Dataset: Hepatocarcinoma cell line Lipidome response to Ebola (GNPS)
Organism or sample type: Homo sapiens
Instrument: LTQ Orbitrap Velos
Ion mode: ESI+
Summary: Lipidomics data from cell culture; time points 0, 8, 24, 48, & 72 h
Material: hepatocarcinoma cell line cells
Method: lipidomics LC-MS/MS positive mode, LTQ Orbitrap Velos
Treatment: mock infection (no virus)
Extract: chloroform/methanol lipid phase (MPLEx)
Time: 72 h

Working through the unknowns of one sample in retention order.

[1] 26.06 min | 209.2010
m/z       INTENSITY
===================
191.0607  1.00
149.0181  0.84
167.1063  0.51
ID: Likely siloxane background ion. A better scan would help confirm this.

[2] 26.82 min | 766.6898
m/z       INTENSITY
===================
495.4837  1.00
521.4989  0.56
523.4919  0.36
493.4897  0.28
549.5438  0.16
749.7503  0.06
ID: Tentative composition C47H92NO6+. A better scan would help confirm this.

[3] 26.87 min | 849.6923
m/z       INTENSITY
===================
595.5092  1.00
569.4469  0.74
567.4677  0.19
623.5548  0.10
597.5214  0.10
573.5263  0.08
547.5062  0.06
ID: Tentative composition C53H94NaO6+. A better scan would help confirm this.

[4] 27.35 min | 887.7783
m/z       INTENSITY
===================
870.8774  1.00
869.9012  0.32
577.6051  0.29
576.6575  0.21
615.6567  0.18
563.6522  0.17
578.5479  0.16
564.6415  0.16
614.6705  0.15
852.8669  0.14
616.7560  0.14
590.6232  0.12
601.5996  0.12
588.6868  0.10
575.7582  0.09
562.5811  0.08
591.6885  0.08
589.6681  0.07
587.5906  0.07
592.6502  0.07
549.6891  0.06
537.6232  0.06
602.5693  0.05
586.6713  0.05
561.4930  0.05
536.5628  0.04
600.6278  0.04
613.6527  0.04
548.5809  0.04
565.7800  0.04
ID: Tentative composition C55H103N2O6+. This ion alone may not settle the call.

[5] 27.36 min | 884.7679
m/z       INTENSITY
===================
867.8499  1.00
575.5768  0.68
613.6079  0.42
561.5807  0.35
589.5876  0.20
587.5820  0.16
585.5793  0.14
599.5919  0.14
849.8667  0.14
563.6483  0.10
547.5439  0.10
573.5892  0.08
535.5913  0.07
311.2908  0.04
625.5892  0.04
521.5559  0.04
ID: Tentative composition C56H102NO6+.

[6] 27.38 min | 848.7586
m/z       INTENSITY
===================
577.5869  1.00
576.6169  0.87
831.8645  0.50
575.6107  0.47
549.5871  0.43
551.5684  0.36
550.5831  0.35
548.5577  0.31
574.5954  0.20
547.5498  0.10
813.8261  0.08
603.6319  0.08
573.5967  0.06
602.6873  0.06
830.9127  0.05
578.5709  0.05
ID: Composition C53H100NO6+; not identified further. The selected precursor is its M+2 isotope peak.

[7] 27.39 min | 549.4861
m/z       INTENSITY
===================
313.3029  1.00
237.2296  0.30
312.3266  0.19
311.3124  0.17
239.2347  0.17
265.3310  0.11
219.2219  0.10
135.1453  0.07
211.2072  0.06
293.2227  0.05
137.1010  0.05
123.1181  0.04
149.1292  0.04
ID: Composition C35H65O4+; not identified further. A better scan would help confirm this. Much of the strong signal is not assigned to this ion.

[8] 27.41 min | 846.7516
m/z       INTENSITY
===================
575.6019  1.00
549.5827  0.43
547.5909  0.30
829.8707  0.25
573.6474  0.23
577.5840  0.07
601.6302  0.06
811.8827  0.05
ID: Tentative composition C53H100NO6+. A better scan would help confirm this.
Annotated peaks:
- 601.6302 = C42H81O+

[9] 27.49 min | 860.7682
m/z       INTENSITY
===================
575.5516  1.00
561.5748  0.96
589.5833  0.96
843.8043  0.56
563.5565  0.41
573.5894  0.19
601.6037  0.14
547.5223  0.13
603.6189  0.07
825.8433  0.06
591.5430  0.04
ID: Tentative composition C54H102NO6+. A better scan would help confirm this.

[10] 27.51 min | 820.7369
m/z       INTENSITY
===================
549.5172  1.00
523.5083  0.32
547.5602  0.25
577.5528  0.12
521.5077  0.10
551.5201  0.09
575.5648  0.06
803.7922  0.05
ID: Composition C51H98NO6+; not identified further. A better scan would help confirm this. Much of the strong signal is not assigned to this ion.

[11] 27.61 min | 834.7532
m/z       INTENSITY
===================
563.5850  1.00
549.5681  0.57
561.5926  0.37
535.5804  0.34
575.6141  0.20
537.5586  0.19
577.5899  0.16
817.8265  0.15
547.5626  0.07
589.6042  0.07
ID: Tentative composition C52H100NO6+.

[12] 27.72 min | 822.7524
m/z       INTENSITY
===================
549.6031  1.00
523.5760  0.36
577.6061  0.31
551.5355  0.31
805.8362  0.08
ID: Tentative composition C51H100NO6+. A better scan would help confirm this.

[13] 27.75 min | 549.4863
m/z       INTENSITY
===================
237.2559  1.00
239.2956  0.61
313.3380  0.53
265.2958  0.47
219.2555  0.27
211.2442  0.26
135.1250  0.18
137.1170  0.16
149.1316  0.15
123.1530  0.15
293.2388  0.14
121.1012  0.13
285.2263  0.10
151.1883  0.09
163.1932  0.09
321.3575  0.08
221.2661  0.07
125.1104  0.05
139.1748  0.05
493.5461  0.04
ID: Tentative composition C35H65O4+. A better scan would help confirm this.

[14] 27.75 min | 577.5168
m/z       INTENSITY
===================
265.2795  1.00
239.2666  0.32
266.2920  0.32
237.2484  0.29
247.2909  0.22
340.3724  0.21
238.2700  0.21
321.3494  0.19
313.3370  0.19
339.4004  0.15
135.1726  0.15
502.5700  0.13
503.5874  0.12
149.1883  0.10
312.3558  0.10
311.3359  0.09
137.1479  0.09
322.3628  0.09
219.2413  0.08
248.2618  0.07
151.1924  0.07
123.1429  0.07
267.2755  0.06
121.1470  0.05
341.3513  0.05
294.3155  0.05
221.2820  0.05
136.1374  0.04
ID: Composition C37H69O4+; not identified further. A better scan would help confirm this.

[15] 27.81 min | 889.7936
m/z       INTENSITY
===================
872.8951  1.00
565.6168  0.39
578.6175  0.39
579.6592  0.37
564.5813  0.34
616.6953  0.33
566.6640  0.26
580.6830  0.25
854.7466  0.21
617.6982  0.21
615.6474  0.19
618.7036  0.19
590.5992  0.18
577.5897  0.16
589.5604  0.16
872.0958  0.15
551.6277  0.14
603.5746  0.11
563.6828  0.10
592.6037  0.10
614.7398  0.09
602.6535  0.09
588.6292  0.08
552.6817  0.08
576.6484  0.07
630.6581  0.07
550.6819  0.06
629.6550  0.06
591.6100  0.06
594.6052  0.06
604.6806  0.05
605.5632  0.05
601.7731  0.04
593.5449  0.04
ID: Tentative composition C55H105N2O6+. This ion alone may not settle the call.

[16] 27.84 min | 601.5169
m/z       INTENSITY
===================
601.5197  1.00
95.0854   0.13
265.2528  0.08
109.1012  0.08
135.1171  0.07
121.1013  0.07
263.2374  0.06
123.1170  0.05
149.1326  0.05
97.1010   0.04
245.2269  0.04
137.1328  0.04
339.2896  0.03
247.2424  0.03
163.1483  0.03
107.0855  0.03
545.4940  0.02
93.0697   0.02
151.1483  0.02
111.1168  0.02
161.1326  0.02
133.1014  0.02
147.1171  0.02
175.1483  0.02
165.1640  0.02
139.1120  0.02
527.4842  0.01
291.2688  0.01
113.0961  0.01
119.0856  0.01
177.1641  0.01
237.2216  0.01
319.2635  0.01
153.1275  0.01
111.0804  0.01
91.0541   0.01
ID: C39H69O4+; most likely C39H70O5 as [M+H-H2O]+. No structure assigned.
Annotated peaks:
- 601.5197 = C39H69O4+ precursor
- 545.4940 = C36H65O3+ loss of C3H4O
- 527.4842 = C36H63O2+ loss of C3H6O2
- 339.2896 = C21H39O3+
- 319.2635 = C21H35O2+
- 291.2688 = C20H35O+
- 265.2528 = C18H33O+
- 263.2374 = C18H31O+
- 247.2424 = C18H31+
- 245.2269 = C18H29+
- 237.2216 = C16H29O+
- 177.1641 = C13H21+
- 175.1483 = C13H19+
- 165.1640 = C12H21+
- 163.1483 = C12H19+
- 161.1326 = C12H17+
- 153.1275 = C10H17O+
- 151.1483 = C11H19+
- 149.1326 = C11H17+
- 147.1171 = C11H15+
- 139.1120 = C9H15O+
- 137.1328 = C10H17+
- 135.1171 = C10H15+
- 133.1014 = C10H13+
- 123.1170 = C9H15+
- 121.1013 = C9H13+
- 119.0856 = C9H11+
- 113.0961 = C7H13O+
- 111.1168 = C8H15+
- 111.0804 = C7H11O+
- 109.1012 = C8H13+
- 107.0855 = C8H11+
- 97.1010 = C7H13+
- 95.0854 = C7H11+
- 93.0697 = C7H9+
- 91.0541 = C7H7+
